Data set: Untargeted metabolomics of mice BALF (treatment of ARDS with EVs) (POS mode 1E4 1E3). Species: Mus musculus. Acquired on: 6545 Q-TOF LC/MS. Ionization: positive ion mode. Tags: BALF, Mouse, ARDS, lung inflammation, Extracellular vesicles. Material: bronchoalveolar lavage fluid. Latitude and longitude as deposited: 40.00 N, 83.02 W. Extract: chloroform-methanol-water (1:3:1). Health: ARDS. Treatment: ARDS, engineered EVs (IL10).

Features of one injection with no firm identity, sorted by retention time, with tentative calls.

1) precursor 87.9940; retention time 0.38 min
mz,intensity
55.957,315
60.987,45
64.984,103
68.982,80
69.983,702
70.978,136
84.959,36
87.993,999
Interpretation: Likely inorganic or metal-containing ion.

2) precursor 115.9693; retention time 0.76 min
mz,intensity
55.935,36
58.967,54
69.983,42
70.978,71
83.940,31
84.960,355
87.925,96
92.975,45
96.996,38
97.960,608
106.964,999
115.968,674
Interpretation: Likely inorganic or metal-containing ion.

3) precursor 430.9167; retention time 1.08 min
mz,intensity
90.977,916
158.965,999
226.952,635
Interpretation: Likely salt cluster ion: C6H6O12Na7+.

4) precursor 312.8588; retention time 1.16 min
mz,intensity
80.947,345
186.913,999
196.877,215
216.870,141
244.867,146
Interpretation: Likely inorganic or metal-containing ion.

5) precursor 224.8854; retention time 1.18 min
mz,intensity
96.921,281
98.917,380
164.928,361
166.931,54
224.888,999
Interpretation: Likely inorganic or metal-containing ion.

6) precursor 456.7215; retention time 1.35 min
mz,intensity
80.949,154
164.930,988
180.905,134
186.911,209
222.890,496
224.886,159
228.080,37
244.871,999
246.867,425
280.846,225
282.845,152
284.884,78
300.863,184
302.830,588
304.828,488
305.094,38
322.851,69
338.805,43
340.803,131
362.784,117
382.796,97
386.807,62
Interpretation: Likely inorganic or metal-containing ion.

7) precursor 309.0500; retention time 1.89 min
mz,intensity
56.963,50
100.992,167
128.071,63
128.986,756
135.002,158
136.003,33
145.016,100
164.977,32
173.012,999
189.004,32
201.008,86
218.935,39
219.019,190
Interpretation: Mass differences fit C6H12O6 to 128.986.

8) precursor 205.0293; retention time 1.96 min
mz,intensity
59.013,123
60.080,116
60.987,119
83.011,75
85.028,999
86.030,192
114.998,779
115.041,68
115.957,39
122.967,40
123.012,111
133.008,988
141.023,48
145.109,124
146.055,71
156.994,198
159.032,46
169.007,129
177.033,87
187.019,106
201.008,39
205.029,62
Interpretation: Mass differences fit H2O to 187.019, 2 H2O to 169.007.

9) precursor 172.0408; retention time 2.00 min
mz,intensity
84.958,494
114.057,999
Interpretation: Ion formula C5H11NNaO2S+; adduct and structure open. Another ion of the same compound would help confirm this. Much of the strong signal is not assigned to this ion.

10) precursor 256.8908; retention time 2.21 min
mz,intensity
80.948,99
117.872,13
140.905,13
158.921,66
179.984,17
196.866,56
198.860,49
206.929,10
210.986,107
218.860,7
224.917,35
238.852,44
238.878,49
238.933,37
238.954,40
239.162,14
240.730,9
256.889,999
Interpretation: Likely inorganic or metal-containing ion.

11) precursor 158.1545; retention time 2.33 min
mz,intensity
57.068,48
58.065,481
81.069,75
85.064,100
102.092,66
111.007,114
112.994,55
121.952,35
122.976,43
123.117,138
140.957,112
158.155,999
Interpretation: Ion C9H20NO+, likely [M+H]+ of C9H19NO; structure open. This scan alone may not settle the call.
Possible structures for C9H19NO [M+H]+ (probability): 2,2,6,6-Tetramethyl-4-piperidinol, CC1(C)CC(O)CC(C)(C)N1: 37%; something else: 63%
Peak formulas, by exact mass: 158.155: C9H20NO+ (precursor); 123.117: C9H15+; 102.092: C5H12NO+; 85.064: C5H9O+; 58.065: C3H8N+

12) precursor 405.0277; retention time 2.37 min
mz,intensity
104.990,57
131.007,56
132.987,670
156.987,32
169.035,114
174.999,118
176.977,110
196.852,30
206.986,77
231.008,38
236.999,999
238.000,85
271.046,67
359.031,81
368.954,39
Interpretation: Formula candidates: C12H14N4O8PS+ (score 0.14, explains 81%).

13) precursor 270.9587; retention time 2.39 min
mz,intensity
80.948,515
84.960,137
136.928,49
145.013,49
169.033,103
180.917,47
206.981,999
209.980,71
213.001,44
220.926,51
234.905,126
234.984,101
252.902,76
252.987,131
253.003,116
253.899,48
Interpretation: Likely inorganic or metal-containing ion.

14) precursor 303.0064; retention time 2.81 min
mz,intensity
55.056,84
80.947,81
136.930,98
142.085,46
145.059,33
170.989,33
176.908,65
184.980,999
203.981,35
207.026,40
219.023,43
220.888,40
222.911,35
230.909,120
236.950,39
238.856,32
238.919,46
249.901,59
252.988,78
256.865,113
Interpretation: Likely inorganic or metal-containing ion.

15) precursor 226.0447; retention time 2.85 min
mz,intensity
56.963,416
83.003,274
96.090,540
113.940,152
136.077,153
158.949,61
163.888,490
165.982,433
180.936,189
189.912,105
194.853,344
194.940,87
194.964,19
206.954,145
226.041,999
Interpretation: Likely inorganic or metal-containing ion.

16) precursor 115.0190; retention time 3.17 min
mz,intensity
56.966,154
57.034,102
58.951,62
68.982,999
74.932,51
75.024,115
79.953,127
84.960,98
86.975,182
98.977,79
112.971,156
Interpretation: Likely inorganic or metal-containing ion.

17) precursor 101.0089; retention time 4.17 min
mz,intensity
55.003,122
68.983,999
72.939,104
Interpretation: Likely inorganic or metal-containing ion.

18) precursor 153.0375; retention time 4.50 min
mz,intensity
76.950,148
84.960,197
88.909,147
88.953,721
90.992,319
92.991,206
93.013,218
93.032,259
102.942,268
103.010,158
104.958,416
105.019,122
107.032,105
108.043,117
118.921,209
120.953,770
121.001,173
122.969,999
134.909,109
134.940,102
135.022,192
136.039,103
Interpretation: Mass differences fit CH2O2 to 107.032.

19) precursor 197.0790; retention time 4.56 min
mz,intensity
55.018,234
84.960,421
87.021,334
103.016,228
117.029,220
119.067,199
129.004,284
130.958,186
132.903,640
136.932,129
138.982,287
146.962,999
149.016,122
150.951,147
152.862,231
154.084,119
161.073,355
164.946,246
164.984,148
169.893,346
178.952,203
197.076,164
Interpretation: Unknown.

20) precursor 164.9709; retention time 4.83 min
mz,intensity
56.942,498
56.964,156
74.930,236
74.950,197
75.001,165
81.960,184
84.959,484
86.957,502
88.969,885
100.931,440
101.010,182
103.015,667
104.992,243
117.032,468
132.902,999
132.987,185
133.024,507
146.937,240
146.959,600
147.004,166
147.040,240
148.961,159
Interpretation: Mass differences fit H2O to 146.959.

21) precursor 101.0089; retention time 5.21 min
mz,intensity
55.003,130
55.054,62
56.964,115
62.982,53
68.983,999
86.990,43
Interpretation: Mass differences fit CH4O to 68.983, CH2O2 to 55.003.

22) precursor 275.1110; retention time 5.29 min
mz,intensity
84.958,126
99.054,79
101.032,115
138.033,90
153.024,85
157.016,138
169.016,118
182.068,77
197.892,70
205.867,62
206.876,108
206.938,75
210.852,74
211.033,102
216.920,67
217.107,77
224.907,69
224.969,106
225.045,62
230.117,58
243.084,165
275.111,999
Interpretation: Mass differences fit CH4O to 243.084.
